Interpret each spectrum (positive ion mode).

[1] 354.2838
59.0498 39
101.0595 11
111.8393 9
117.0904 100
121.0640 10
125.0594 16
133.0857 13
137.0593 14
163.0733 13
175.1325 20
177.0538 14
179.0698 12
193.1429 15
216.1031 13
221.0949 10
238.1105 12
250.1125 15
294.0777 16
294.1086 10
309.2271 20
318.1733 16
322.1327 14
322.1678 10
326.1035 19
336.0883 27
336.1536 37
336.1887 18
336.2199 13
Ion formula C17H40NO6+; adduct and structure open. This scan alone may not settle the call. Retention 4.9 min.

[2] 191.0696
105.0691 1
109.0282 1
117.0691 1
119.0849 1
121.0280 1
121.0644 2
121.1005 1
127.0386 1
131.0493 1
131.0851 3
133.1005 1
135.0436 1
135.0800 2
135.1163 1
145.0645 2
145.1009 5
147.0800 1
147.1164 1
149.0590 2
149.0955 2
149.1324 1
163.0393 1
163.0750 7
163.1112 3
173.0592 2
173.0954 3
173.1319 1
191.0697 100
Best ion formula, uncertain: C11H11O3+. Retention 5.6 min.
Peaks: 105.0691 = C8H9+; 109.0282 = C6H5O2+; 117.0691 = C9H9+; 119.0849 = C9H11+; 121.0280 = C7H5O2+; 121.0644 = C8H9O+; 127.0386 = C6H7O3+; 131.0493 = C9H7O+; 135.0436 = C8H7O2+; 135.0800 = C9H11O+; 145.0645 = C10H9O+; 147.0800 = C10H11O+; 149.0590 = C9H9O2+; 163.0750 = C10H11O2+; 173.0592 = C11H9O2+; 191.0697 = C11H11O3+ precursor

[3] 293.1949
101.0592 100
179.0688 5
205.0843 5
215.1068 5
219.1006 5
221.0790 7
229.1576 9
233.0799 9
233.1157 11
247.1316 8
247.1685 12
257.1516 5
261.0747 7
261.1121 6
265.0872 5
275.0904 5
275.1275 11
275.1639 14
Ion formula C14H29O6+; adduct and structure open. This scan alone may not settle the call. Retention 5.6 min.
Peaks: 101.0592 = C5H9O2+

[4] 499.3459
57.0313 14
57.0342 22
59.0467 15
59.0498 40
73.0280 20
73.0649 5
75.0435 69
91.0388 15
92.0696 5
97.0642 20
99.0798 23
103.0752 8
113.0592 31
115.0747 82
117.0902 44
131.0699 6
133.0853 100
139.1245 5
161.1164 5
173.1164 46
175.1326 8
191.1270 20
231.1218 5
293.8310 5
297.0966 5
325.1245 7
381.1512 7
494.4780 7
Likely formula C24H50O10 ([M+H]+, ion C24H51O10+). Retention 5.9 min.
Peaks: 57.0342 = C3H5O+; 59.0498 = C3H7O+; 73.0280 = C3H5O2+; 73.0649 = C4H9O+; 75.0435 = C3H7O2+; 91.0388 = C3H7O3+; 97.0642 = C6H9O+; 99.0798 = C6H11O+; 103.0752 = C5H11O2+; 113.0592 = C6H9O2+; 115.0747 = C6H11O2+; 117.0902 = C6H13O2+; 131.0699 = C6H11O3+; 133.0853 = C6H13O3+; 161.1164 = C8H17O3+; 173.1164 = C9H17O3+; 175.1326 = C9H19O3+; 191.1270 = C9H19O4+; 231.1218 = C11H19O5+

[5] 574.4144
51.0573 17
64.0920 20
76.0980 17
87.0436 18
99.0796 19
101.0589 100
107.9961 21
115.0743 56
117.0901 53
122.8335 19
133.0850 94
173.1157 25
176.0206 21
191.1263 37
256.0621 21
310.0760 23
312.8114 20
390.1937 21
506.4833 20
Likely formula C27H56O11 ([M+NH4]+, ion C27H60NO11+). This scan alone may not settle the call. Retention 6.4 min.
Peaks: 87.0436 = C4H7O2+; 99.0796 = C6H11O+; 101.0589 = C5H9O2+; 115.0743 = C6H11O2+; 117.0901 = C6H13O2+; 133.0850 = C6H13O3+; 173.1157 = C9H17O3+; 191.1263 = C9H19O4+

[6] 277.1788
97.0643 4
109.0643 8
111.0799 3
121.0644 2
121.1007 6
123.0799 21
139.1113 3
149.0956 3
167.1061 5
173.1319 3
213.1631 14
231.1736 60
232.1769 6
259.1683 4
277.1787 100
[M+H]+ of C17H24O3; best candidate, uncertain: 13-Keto-8(14)-Podocarpen-18-oic acid, CC1(C(=O)O)CCCC2(C)C3CCC(=O)C=C3CCC12. Retention 6.9 min.
Peaks: 97.0643 = C6H9O+; 109.0643 = C7H9O+; 111.0799 = C7H11O+; 121.0644 = C8H9O+; 121.1007 = C9H13+; 123.0799 = C8H11O+; 139.1113 = C9H15O+; 149.0956 = C10H13O+; 167.1061 = C10H15O2+; 173.1319 = C13H17+; 213.1631 = C16H21+; 231.1736 = C16H23O+; 259.1683 = C17H23O2+; 277.1787 = C17H25O3+ precursor
Candidates for C17H24O3 [M+H]+, with the chance of each: 13-Keto-8(14)-Podocarpen-18-oic acid, CC1(C(=O)O)CCCC2(C)C3CCC(=O)C=C3CCC12 60%; CC1(C(=O)O)CCC2C(CCC3=CC(=O)CCC32C)C1 4%; CC(C)=C1CC(C)(C(=O)O)C23CCCC12CC(=O)CC3 3%; something else 33%

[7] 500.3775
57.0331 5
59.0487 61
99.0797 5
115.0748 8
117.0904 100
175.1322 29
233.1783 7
Likely PPG (8), CC(O)COC(C)COC(C)COC(C)COC(C)COC(C)COC(C)COC(C)CO (C24H50O9, [M+NH4]+). Likely class: Organooxygen compounds. Retention 7.1 min.
Peaks: 57.0331 = C3H5O+; 59.0487 = C3H7O+; 99.0797 = C6H11O+; 115.0748 = C6H11O2+; 117.0904 = C6H13O2+; 175.1322 = C9H19O3+
Candidates for C24H50O9 [M+NH4]+, with the chance of each: PPG (8), CC(O)COC(C)COC(C)COC(C)COC(C)COC(C)COC(C)COC(C)CO 72%; CC(O)COC(C)COC(C)COC(C)COCC(C)OCC(C)OCC(C)OCC(C)O 6%; something else 22%

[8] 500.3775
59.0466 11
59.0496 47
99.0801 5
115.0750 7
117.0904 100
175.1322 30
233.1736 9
Likely PPG (8), CC(O)COC(C)COC(C)COC(C)COC(C)COC(C)COC(C)COC(C)CO (C24H50O9, [M+NH4]+). Likely class: Organooxygen compounds. Retention 7.1 min.
Peaks: 59.0496 = C3H7O+; 99.0801 = C6H11O+; 115.0750 = C6H11O2+; 117.0904 = C6H13O2+; 175.1322 = C9H19O3+; 233.1736 = C12H25O4+
Candidates for C24H50O9 [M+NH4]+, with the chance of each: PPG (8), CC(O)COC(C)COC(C)COC(C)COC(C)COC(C)COC(C)COC(C)CO 85%; something else 15%

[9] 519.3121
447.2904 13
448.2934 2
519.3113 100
Likely formula C24H48O10 ([M+Na]+, ion C24H48NaO10+). Retention 7.3 min.
Peaks: 447.2904 = C21H44NaO8+; 519.3113 = C24H48NaO10+ precursor
Candidates for C24H48O10 [M+Na]+, with the chance of each: CC(O)COC(C)COC(C)COC(C)COC(C)COC(C)COC(C)COCCC(=O)O 22%; CC(O)COC(C)COC(C)COC(C)COC(C)COC(C)COC(C)COC(C)C(=O)O (in silico) 4%; CCCCCCCOCCOCCOCCOCCOCCOCCOCCOCCC(=O)O 3%; CC(CO)OCC(C)OCC(C)OCC(C)OCC(C)OCC(C)OCC(C)OCCC(=O)O (in silico) 3%; something else 68%

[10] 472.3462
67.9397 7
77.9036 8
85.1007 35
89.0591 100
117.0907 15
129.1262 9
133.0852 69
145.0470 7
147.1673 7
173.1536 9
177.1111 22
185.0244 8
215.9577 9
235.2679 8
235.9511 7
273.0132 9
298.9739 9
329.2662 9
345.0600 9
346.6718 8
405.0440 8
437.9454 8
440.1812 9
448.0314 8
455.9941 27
[M+NH4]+ of C22H46O9; best candidate, uncertain: CCCCCCOCCOCCOCCOCCOCCOCCOCCOCCO. Retention 7.4 min.
Peaks: 85.1007 = C6H13+; 89.0591 = C4H9O2+; 117.0907 = C6H13O2+; 129.1262 = C8H17O+; 133.0852 = C6H13O3+; 173.1536 = C10H21O2+; 177.1111 = C8H17O4+; 329.2662 = C19H37O4+
Candidates for C22H46O9 [M+NH4]+, with the chance of each: CCCCCCOCCOCCOCCOCCOCCOCCOCCOCCO 54%; CCC(C)CCOCCOCCOCCOCCOCCOCCOCCOCCO 8%; something else 38%

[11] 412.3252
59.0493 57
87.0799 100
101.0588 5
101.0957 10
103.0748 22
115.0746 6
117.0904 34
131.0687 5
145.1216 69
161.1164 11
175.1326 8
Likely formula C20H42O7 ([M+NH4]+, ion C20H46NO7+). Retention 7.9 min.
Peaks: 59.0493 = C3H7O+; 87.0799 = C5H11O+; 101.0588 = C5H9O2+; 101.0957 = C6H13O+; 103.0748 = C5H11O2+; 115.0746 = C6H11O2+; 117.0904 = C6H13O2+; 131.0687 = C6H11O3+; 145.1216 = C8H17O2+; 161.1164 = C8H17O3+; 175.1326 = C9H19O3+
Candidates for C20H42O7 [M+NH4]+, with the chance of each: CCOCC(C)OCC(C)OCC(C)OCC(C)OCC(C)OCC(C)O 41%; CCOC(C)COC(C)COC(C)COC(C)COC(C)COC(C)CO 25%; something else 34%

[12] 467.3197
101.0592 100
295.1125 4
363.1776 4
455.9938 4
Best ion formula, uncertain: C23H47O9+. Another ion of the same compound would help confirm this. Retention 8.0 min.
Peaks: 101.0592 = C5H9O2+

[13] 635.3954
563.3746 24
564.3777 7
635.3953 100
Likely formula C30H60O12 ([M+Na]+, ion C30H60NaO12+). Another ion of the same compound would help confirm this. Retention 8.3 min.
Peaks: 563.3746 = C27H56NaO10+; 635.3953 = C30H60NaO12+ precursor

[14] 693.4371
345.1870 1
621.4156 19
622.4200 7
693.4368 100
Likely formula C33H66O13 ([M+Na]+, ion C33H66NaO13+). Another ion of the same compound would help confirm this. Retention 8.6 min.
Peaks: 345.1870 = C15H30NaO7+; 621.4156 = C30H62NaO11+; 693.4368 = C33H66NaO13+ precursor

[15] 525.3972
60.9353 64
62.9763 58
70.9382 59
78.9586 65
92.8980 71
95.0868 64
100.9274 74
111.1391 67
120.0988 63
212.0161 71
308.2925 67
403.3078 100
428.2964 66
Best ion formula, uncertain: C27H57O9+. This scan alone may not settle the call. Retention 9.3 min.

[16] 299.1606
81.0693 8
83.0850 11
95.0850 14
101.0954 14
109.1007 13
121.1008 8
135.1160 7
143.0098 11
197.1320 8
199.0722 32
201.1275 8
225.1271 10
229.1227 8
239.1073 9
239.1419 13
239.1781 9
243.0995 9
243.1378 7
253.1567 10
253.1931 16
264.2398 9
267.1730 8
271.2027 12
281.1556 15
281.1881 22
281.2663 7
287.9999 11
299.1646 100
Ion formula C12H28O6P+; adduct and structure open. This scan alone may not settle the call. Retention 9.6 min.

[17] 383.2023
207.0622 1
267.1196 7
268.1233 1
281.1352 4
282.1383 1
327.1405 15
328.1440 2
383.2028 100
Likely Tributyl citrate, CCCCOC(=O)CC(O)(CC(=O)OCCCC)C(=O)OCCCC (C18H32O7, [M+Na]+). Retention 9.7 min.
Peaks: 207.0622 = C9H12NaO4+; 267.1196 = C12H20NaO5+; 281.1352 = C13H22NaO5+; 327.1405 = C14H24NaO7+; 383.2028 = C18H32NaO7+ precursor
Candidates for C18H32O7 [M+Na]+, with the chance of each: Tributyl citrate, CCCCOC(=O)CC(O)(CC(=O)OCCCC)C(=O)OCCCC 86%; tris(2-methylpropyl) 2-hydroxypropane-1,2,3-tricarboxylate, CC(C)COC(=O)CC(O)(CC(=O)OCC(C)C)C(=O)OCC(C)C 6%; something else 8%

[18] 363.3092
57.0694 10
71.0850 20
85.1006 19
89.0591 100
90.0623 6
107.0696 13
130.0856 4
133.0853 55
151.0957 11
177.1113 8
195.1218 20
Tentatively 3,6,9,12-Tetraoxatetracosan-1-ol, CCCCCCCCCCCCOCCOCCOCCOCCO or a related isomer (C20H42O5, [M+H]+). Retention 9.8 min.
Peaks: 57.0694 = C4H9+; 71.0850 = C5H11+; 85.1006 = C6H13+; 107.0696 = C4H11O3+; 151.0957 = C6H15O4+; 195.1218 = C8H19O5+
Candidates for C20H42O5 [M+H]+, with the chance of each: 3,6,9,12-Tetraoxatetracosan-1-ol, CCCCCCCCCCCCOCCOCCOCCOCCO 56%; something else 44%

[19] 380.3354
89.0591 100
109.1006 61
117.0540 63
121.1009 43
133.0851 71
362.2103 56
Tentatively 3,6,9,12-Tetraoxatetracosan-1-ol, CCCCCCCCCCCCOCCOCCOCCOCCO or a related isomer (C20H42O5, [M+NH4]+). Retention 9.9 min.
Peaks: 109.1006 = C8H13+; 117.0540 = C5H9O3+; 121.1009 = C9H13+
Candidates for C20H42O5 [M+NH4]+, with the chance of each: 3,6,9,12-Tetraoxatetracosan-1-ol, CCCCCCCCCCCCOCCOCCOCCOCCO 57%; something else 43%

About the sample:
Source given for the study: environmental samples
Mass spectrometer: LTQ Orbitrap Elite
Latitude and longitude as deposited: 32.54 N, 117.12 W
Site: Border Field
Method: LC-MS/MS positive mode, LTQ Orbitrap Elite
Material: aerosol
Setting: coastal air
Dataset: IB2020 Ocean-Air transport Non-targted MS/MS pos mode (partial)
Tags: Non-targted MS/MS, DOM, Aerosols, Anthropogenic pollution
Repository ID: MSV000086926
